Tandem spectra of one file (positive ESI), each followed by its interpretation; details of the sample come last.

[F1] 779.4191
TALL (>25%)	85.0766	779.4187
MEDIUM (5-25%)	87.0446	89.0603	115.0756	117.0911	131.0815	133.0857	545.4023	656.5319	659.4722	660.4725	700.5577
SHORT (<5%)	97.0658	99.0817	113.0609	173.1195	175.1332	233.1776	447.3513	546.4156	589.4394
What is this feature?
Small ions: 131.0815 C5H11N2O2+, 117.0911 C6H13O2+, 85.0766 C4H9N2+. RT 366 s.

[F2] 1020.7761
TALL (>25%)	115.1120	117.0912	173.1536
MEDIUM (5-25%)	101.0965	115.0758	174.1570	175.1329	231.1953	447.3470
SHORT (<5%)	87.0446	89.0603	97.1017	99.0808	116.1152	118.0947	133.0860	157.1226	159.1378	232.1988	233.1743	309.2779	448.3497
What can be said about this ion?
Fragments: 173.1536 C10H21O2+, 117.0912 C6H13O2+, 115.1120 C7H15O+. Ion formula probably C52H110NO17+. RT 367 s.
Possible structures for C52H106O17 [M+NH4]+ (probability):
48% CCCCOCC(C)OCC(C)OCC(C)OCC(C)OCC(C)OCC(C)OCC(C)OCC(C)OCC(C)OCC(C)OCC(C)OCC(C)OCC(C)OCC(C)OCC(C)OCC(C)O
52% something else

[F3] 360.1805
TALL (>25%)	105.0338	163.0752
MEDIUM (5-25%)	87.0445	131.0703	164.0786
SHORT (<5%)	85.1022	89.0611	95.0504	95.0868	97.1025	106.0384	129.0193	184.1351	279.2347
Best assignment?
Peaks explained: 163.0752 C10H11O2+, 131.0703 C6H11O3+, 105.0338 C7H5O+, 87.0445 C4H7O2+. Likely Di(propylene glycol) dibenzoate, CC(COCC(C)OC(=O)c1ccccc1)OC(=O)c1ccccc1 or a close isomer (C20H22O5, [M+NH4]+). RT 368 s.
Possible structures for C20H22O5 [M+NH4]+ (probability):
31% Di(propylene glycol) dibenzoate, CC(COCC(C)OC(=O)c1ccccc1)OC(=O)c1ccccc1
14% 2-(2-benzoyloxypropoxy)propyl benzoate, CC(COC(=O)c1ccccc1)OCC(C)OC(=O)c1ccccc1
6% 2-(1-benzoyloxypropan-2-yloxy)propyl benzoate, CC(COC(=O)c1ccccc1)OC(C)COC(=O)c1ccccc1
4% 3-(3-benzoyloxypropoxy)propyl benzoate, O=C(OCCCOCCCOC(=O)c1ccccc1)c1ccccc1
45% something else

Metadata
Organism or sample type: Homo sapiens
Mass spectrometer: Q Exactive
Preparation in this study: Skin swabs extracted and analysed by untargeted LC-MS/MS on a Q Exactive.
Run details: material: skin swab
Study: MS Person Group 2
MassIVE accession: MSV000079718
